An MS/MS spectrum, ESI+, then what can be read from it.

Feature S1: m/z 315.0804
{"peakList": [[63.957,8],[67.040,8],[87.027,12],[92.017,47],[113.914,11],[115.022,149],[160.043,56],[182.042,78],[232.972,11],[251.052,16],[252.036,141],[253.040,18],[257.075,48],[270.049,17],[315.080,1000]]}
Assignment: Best ion formula, uncertain: C10H16N2NaO8+. A better scan would help confirm this. tR 0.7 min.

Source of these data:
Organism: Homo sapiens
Preparation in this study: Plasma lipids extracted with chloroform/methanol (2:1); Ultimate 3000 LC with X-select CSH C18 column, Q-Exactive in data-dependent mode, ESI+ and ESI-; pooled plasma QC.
Extract: chloroform/methanol (2:1)
Material: plasma
Method: positive mode (ESI+)
Data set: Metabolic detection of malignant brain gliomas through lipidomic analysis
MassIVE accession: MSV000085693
